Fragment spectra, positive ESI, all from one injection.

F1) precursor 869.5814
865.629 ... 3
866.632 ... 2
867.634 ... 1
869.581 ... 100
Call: Ion formula probably C42H86NaO16+. This ion alone may not settle the call. RT 381 s.

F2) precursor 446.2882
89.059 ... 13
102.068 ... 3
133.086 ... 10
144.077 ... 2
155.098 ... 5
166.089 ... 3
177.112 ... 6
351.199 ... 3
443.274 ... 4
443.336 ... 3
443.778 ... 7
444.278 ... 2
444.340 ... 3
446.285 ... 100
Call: By mass alone: 133.086 C6H13O3+, 89.059 C4H9O2+. Possible markers: 133.086 (polyethylene glycol unit), 89.059 (polyethylene glycol unit). No confident formula. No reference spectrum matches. RT 381 s.

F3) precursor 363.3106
85.102 ... 21
89.060 ... 100
97.101 ... 7 "C7H13+"
99.116 ... 9 "C7H15+"
107.069 ... 14
127.149 ... 10
133.085 ... 52
169.198 ... 9
177.113 ... 22
195.123 ... 81 "C8H19O5+ (C12H24 lost)"
196.124 ... 8
257.248 ... 12
319.280 ... 5
363.309 ... 87 "C20H43O5+ (precursor)"
Call: [M+H]+ of C20H42O5; a weak lead is 3,6,9,12-Tetraoxatetracosan-1-ol, CCCCCCCCCCCCOCCOCCOCCOCCO or something close to it. Likely class: Organooxygen compounds. Estimated probability 0.57. RT 390 s.
Candidates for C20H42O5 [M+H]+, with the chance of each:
- 3,6,9,12-Tetraoxatetracosan-1-ol, CCCCCCCCCCCCOCCOCCOCCOCCO: 0.41
- not listed: 0.59

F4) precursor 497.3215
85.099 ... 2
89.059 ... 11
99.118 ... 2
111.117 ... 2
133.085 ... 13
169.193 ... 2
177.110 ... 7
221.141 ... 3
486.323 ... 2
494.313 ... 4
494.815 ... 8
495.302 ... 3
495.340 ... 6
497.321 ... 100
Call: By mass alone: 133.085 C6H13O3+, 111.117 C8H15+. Possible markers: 133.085 (polyethylene glycol unit). No confident formula. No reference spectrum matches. RT 391 s.

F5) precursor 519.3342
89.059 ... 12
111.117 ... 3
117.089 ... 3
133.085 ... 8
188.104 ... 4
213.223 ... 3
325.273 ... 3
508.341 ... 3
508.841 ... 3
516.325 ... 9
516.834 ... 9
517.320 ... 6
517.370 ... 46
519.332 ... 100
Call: By mass alone: 89.059 C4H9O2+. Possible markers: 89.059 (polyethylene glycol unit). No confident formula. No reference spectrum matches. RT 392 s.

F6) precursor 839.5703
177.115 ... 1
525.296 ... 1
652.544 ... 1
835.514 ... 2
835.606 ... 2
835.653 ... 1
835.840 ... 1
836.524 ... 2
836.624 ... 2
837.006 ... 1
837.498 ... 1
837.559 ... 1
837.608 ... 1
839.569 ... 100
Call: Ion formula probably C41H84NaO15+. This ion alone may not settle the call. RT 392 s.

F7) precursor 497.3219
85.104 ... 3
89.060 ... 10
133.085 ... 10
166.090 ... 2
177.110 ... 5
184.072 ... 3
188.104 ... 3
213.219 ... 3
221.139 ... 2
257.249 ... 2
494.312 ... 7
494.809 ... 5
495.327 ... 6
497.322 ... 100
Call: By mass alone: 133.085 C6H13O3+, 89.060 C4H9O2+. Possible markers: 133.085 (polyethylene glycol unit), 89.060 (polyethylene glycol unit). No confident formula. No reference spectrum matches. RT 392 s.

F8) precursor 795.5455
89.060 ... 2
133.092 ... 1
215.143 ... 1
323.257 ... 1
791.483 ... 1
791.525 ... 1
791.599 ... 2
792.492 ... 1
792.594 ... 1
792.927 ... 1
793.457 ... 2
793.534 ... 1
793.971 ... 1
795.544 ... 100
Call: Ion formula probably C39H80NaO14+. This ion alone may not settle the call. RT 393 s.

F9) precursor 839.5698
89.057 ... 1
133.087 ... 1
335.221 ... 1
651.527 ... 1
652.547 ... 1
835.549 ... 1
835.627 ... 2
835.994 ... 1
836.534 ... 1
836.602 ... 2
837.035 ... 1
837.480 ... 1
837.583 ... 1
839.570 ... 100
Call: Ion formula probably C41H84NaO15+. This ion alone may not settle the call. RT 393 s.

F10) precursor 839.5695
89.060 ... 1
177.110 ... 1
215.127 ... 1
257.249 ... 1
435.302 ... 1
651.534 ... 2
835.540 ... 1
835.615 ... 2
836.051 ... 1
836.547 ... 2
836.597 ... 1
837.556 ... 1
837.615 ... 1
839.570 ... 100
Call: Ion formula probably C41H84NaO15+. This ion alone may not settle the call. RT 394 s.

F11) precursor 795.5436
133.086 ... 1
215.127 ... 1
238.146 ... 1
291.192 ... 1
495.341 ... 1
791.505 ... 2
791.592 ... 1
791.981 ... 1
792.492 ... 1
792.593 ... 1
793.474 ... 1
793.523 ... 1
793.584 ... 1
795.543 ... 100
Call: Ion formula probably C39H80NaO14+. This ion alone may not settle the call. RT 395 s.

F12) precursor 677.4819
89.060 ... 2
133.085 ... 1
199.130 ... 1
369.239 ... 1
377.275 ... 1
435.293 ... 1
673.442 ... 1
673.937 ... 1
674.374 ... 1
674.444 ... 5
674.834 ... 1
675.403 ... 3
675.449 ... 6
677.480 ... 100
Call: Ion formula probably C34H70NaO11+. This ion alone may not settle the call. RT 395 s.

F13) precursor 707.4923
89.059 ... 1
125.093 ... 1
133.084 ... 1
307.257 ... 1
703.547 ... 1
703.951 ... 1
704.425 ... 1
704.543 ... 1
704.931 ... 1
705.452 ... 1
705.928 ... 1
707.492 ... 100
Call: Ion formula probably C35H72NaO12+. This ion alone may not settle the call. RT 396 s.

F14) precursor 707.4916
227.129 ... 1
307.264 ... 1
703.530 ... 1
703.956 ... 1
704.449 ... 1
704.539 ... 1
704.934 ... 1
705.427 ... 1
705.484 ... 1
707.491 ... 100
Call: Ion formula probably C35H72NaO12+. This ion alone may not settle the call. RT 397 s.

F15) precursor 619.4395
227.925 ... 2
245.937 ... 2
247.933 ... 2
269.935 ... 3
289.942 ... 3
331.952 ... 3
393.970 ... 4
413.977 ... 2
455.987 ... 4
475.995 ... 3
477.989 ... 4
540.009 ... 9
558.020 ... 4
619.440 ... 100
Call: Ion formula C31H64NaO10+; adduct and structure open. This ion alone may not settle the call. RT 398 s.

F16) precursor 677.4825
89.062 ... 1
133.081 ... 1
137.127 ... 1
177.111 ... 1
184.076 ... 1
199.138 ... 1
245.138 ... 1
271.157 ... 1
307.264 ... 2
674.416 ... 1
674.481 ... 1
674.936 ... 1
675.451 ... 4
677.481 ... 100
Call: Ion formula C34H70NaO11+; adduct and structure open. This ion alone may not settle the call. RT 398 s.

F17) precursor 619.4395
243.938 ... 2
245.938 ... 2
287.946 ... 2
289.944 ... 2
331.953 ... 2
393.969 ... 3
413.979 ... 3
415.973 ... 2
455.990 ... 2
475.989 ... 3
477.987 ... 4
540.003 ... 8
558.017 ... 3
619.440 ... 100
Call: Ion formula C31H64NaO10+; adduct and structure open. This ion alone may not settle the call. RT 398 s.

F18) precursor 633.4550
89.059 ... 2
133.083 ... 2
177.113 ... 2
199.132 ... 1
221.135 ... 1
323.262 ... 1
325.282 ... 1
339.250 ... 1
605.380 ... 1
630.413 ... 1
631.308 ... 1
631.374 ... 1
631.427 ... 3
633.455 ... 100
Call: By mass alone: 89.059 C4H9O2+. Possible markers: 89.059 (polyethylene glycol unit). No confident formula. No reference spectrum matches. RT 399 s.

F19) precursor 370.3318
81.074 ... 4
88.076 ... 28 "C4H10NO+"
97.104 ... 4
106.086 ... 88 "C4H12NO2+"
135.116 ... 6 "C10H15+"
163.152 ... 3
177.111 ... 4
189.163 ... 4 "C14H21+ (C8H23NO3 lost)"
270.315 ... 4 "C18H40N+ (C4H4O3 lost)"
309.278 ... 11 "C20H37O2+ (C2H7NO lost)"
310.283 ... 3
352.320 ... 9 "C22H42NO2+ (H2O lost)"
353.338 ... 3
370.329 ... 100 "C22H44NO3+ (precursor)"
Call: Probably FA 18:1 amide of diethanolamine, C22H43NO3, as [M+H]+. Estimated probability 0.86. RT 400 s.

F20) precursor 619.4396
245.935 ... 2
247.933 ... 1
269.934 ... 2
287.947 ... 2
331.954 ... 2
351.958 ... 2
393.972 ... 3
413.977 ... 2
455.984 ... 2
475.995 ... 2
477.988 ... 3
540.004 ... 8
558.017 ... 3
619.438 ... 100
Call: Ion formula C31H64NaO10+; adduct and structure open. This ion alone may not settle the call. RT 400 s.

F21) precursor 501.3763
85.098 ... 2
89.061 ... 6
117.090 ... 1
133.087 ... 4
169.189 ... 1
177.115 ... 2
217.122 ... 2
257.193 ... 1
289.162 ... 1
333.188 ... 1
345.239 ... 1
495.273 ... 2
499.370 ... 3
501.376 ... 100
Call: Ion formula probably C26H54NaO7+. This scan alone may not settle the call. RT 400 s.

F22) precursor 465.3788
85.101 ... 25 "C6H13+"
89.060 ... 97
97.102 ... 11 "C7H13+"
131.108 ... 15
133.085 ... 84
169.194 ... 14 "C12H25+"
177.112 ... 36
191.125 ... 11
195.120 ... 13
213.216 ... 17
257.248 ... 30 "C16H33O2+"
283.175 ... 100 "C12H27O7+ (C13H26 lost)"
301.276 ... 27
465.383 ... 27
Call: Ion C25H53O7+, likely [M+H]+ of C25H52O7; structure open. Likely class: Organooxygen compounds. Estimated probability 0.87. RT 402 s.
Candidates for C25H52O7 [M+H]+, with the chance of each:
- CCCCCCCCCCCCCOCCOCCOCCOCCOCCOCCO: 0.38
- CCCCCCC(CCCCC)COCCOCCOCCOCCOCCOCCO: 0.04
- CCCCCCCC(CCCCC)OCCOCCOCCOCCOCCOCCO: 0.04
- not listed: 0.54

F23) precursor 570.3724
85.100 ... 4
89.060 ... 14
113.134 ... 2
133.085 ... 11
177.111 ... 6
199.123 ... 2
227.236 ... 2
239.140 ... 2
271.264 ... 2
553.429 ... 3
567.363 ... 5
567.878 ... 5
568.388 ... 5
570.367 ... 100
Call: By mass alone: 133.085 C6H13O3+, 89.060 C4H9O2+, 85.100 C6H13+. Possible markers: 133.085 (polyethylene glycol unit), 89.060 (polyethylene glycol unit). No confident formula. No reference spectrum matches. RT 404 s.

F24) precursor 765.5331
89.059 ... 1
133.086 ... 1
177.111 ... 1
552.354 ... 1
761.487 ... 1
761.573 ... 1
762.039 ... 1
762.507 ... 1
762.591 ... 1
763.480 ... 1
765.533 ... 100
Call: Ion formula probably C38H78NaO13+. This ion alone may not settle the call. RT 406 s.

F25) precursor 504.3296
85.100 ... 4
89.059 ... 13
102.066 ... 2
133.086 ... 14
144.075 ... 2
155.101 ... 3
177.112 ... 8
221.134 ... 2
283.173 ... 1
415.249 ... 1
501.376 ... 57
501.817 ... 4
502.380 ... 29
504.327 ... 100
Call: By mass alone: 133.086 C6H13O3+, 89.059 C4H9O2+. Possible markers: 133.086 (polyethylene glycol unit), 89.059 (polyethylene glycol unit). No confident formula. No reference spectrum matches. RT 407 s.

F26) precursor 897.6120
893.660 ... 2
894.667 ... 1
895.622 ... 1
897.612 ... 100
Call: Ion formula probably C44H90NaO16+. This ion alone may not settle the call. RT 410 s.

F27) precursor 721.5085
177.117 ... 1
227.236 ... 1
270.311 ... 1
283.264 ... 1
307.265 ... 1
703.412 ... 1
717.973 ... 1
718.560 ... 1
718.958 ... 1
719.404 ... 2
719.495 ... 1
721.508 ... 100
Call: Ion formula probably C36H74NaO12+. This ion alone may not settle the call. RT 410 s.

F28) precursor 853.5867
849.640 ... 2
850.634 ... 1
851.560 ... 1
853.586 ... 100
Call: Ion formula probably C42H86NaO15+. This ion alone may not settle the call. RT 411 s.

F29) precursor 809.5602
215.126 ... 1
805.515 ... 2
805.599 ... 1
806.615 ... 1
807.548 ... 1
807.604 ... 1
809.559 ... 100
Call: Ion formula probably C43H83KN2O7P+. This ion alone may not settle the call. RT 411 s.
